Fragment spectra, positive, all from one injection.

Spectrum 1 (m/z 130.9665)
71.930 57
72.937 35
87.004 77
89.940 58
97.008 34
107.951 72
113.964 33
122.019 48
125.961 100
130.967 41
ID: Reads as iron adduct ion (FeC2H5NO2+). Eluted at 1.2 min.

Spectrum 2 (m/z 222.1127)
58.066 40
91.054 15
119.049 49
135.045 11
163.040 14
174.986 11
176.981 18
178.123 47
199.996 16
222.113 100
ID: Best ion formula, uncertain: C12H16NO3+. Eluted at 1.4 min.
Peaks: 222.113: C12H16NO3+ precursor; 178.123: C11H16NO+ (CO2 lost); 163.040: C9H7O3+ (C3H9N lost); 135.045: C8H7O2+ (C4H9NO lost); 119.049: C8H7O+ (C4H9NO2 lost); 91.054: C7H7+ (C5H9NO3 lost); 58.066: C3H8N+ (C9H8O3 lost)

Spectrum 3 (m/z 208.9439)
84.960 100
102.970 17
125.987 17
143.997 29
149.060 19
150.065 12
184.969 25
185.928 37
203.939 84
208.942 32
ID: Likely inorganic or metal-containing ion. Eluted at 1.3 min.

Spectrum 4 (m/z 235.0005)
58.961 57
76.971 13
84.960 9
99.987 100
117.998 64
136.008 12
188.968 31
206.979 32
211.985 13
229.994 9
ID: Likely inorganic or metal-containing ion. Eluted at 1.4 min.

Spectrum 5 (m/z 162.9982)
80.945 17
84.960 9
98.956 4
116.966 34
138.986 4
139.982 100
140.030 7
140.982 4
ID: Likely inorganic or metal-containing ion. Eluted at 1.3 min.

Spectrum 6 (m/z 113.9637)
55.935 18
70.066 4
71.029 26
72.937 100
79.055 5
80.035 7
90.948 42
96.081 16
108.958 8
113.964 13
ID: Reads as iron adduct ion (FeC2H4NO+). Eluted at 1.4 min.

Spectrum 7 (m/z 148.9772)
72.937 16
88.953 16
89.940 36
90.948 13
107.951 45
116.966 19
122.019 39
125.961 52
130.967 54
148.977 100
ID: Likely inorganic or metal-containing ion. Eluted at 1.3 min.

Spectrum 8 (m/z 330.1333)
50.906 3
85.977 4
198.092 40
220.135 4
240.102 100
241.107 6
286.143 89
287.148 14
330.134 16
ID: C18H20NO5+; most likely C18H19NO5 as [M+H]+. No structure assigned. Eluted at 1.2 min.
Peaks: 330.134: C18H20NO5+ precursor; 286.143: C17H20NO3+ (CO2 lost); 240.102: C15H14NO2+ (C3H6O3 lost); 198.092: C13H12NO+ (C5H8O4 lost)

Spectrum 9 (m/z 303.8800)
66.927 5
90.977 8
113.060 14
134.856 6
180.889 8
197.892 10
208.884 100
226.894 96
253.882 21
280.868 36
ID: Likely inorganic or metal-containing ion. Eluted at 1.3 min.

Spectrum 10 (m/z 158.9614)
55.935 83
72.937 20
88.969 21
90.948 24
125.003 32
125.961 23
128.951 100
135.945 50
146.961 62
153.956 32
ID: Likely inorganic or metal-containing ion. Eluted at 1.2 min.

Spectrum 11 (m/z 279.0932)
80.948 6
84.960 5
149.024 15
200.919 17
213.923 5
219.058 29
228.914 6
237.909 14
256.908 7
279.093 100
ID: Best ion formula, uncertain: C18H16OP+. This scan alone may not settle the call. Eluted at 1.5 min.

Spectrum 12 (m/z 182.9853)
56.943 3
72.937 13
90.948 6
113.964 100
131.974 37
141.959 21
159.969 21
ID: Likely inorganic or metal-containing ion. Eluted at 1.3 min.

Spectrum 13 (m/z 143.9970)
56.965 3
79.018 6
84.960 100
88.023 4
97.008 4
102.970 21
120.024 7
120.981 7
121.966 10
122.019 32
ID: Likely inorganic or metal-containing ion. Eluted at 1.4 min.

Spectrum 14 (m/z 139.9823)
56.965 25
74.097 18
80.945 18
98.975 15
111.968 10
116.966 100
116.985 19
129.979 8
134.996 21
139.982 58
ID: Likely inorganic or metal-containing ion. Eluted at 1.3 min.

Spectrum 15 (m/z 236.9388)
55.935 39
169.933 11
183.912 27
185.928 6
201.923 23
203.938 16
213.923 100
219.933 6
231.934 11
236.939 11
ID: Likely inorganic or metal-containing ion. Eluted at 1.2 min.

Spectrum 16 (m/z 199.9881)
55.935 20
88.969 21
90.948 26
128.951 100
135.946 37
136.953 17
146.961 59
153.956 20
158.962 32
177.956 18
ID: Likely inorganic or metal-containing ion. Eluted at 1.4 min.

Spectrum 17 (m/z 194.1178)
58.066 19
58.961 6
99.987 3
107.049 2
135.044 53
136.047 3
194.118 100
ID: [M]+ of C11H16NO2; best candidate, uncertain: (4-carboxyphenyl)methyl-trimethylazanium, C[N+](C)(C)Cc1ccc(C(=O)O)cc1. Eluted at 1.4 min.
Peaks: 194.118: C11H16NO2+ precursor; 135.044: C8H7O2+ (C3H9N lost); 107.049: C7H7O+ (C4H9NO lost); 58.066: C3H8N+ (C8H8O2 lost)
Ranked candidates for C11H16NO2 [M]+: (4-carboxyphenyl)methyl-trimethylazanium, C[N+](C)(C)Cc1ccc(C(=O)O)cc1 (56%); (3-carboxyphenyl)methyl-trimethylazanium, C[N+](C)(C)Cc1cccc(C(=O)O)c1 (6%); something else (38%)

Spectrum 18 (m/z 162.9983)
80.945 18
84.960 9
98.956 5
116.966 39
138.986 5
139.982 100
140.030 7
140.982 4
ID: Likely inorganic or metal-containing ion. Eluted at 1.5 min.

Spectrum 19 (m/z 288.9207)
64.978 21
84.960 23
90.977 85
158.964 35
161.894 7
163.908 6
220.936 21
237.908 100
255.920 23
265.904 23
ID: Likely inorganic or metal-containing ion. Eluted at 1.3 min.

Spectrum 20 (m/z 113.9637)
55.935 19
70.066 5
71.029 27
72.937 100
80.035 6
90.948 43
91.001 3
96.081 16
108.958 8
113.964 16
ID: Reads as iron adduct ion (FeC2H4NO+). Eluted at 1.2 min.

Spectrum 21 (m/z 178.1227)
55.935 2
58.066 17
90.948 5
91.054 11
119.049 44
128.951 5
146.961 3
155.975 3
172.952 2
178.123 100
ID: [M]+ of C11H16NO, probably trimethyl(phenacyl)azanium, C[N+](C)(C)CC(=O)c1ccccc1. This scan alone may not settle the call. Eluted at 1.2 min.
Peaks: 178.123: C11H16NO+ precursor; 119.049: C8H7O+ (C3H9N lost); 91.054: C7H7+ (C4H9NO lost); 58.066: C3H8N+ dimethyliminium
Ranked candidates for C11H16NO [M]+: trimethyl(phenacyl)azanium, C[N+](C)(C)CC(=O)c1ccccc1 (72%); something else (28%)

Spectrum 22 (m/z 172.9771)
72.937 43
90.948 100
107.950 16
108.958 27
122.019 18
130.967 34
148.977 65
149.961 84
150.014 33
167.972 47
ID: Likely inorganic or metal-containing ion. Eluted at 1.3 min.

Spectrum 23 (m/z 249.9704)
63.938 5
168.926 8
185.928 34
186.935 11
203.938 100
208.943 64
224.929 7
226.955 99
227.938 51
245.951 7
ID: Likely inorganic or metal-containing ion. Eluted at 1.3 min.

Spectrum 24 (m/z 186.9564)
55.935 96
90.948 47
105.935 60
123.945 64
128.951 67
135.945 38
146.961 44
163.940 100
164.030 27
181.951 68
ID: Likely inorganic or metal-containing ion. Eluted at 1.4 min.

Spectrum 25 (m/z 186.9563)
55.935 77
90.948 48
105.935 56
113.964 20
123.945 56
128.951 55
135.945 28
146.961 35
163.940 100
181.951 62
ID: Likely inorganic or metal-containing ion. Eluted at 1.2 min.

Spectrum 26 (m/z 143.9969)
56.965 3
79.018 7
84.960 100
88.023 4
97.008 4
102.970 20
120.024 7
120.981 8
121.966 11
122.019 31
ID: Likely inorganic or metal-containing ion. Eluted at 1.2 min.

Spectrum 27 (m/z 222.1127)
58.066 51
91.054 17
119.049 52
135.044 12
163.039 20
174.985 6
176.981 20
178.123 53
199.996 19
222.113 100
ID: Best ion formula, uncertain: C12H16NO3+. Eluted at 1.2 min.
Peaks: 222.113: C12H16NO3+ precursor; 178.123: C11H16NO+ (CO2 lost); 163.039: C9H7O3+ (C3H9N lost); 135.044: C8H7O2+ (C4H9NO lost); 119.049: C8H7O+ (C4H9NO2 lost); 91.054: C7H7+ (C5H9NO3 lost); 58.066: C3H8N+ (C9H8O3 lost)

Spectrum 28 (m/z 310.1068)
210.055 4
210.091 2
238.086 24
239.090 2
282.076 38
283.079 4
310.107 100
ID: Best ion formula, uncertain: C18H16NO4+. Eluted at 1.2 min.
Peaks: 310.107: C18H16NO4+ precursor; 282.076: C16H12NO4+ (C2H4 lost); 238.086: C15H12NO2+ (C3H4O2 lost); 210.091: C14H12NO+ (C4H4O3 lost); 210.055: C13H8NO2+ (C5H8O2 lost)

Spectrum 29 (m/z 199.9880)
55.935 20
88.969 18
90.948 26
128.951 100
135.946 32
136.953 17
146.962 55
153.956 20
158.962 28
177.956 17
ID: Likely inorganic or metal-containing ion. Eluted at 1.2 min.

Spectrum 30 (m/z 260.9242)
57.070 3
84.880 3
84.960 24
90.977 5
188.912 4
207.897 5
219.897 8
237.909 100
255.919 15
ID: Likely inorganic or metal-containing ion. Eluted at 1.4 min.

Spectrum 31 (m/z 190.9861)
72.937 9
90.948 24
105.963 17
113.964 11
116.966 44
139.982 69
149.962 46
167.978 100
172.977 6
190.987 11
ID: Likely inorganic or metal-containing ion. Eluted at 1.3 min.

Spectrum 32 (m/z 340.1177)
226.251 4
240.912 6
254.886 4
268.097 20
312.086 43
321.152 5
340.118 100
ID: Best ion formula, uncertain: C19H18NO5+. Eluted at 1.2 min.
Peaks: 340.118: C19H18NO5+ precursor; 312.086: C17H14NO5+ (C2H4 lost); 268.097: C16H14NO3+ (C3H4O2 lost)
Ranked candidates for C19H19NO6 [M+H-H2O]+: CCOC(=O)c1ccc(NC2OC(=O)c3c2ccc(OC)c3OC)cc1 (30%); something else (70%)

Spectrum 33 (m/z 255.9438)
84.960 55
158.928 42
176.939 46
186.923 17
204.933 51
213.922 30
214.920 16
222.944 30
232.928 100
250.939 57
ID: Likely inorganic or metal-containing ion. Eluted at 1.3 min.

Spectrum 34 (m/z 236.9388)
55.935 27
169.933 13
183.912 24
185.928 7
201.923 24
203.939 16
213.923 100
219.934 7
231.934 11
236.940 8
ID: Likely inorganic or metal-containing ion. Eluted at 1.4 min.

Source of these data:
Acquired on: Q-Exactive plus
Preparation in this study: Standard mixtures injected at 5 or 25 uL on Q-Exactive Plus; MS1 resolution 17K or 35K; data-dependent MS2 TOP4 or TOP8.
Sample: run type: pooled QC
Project: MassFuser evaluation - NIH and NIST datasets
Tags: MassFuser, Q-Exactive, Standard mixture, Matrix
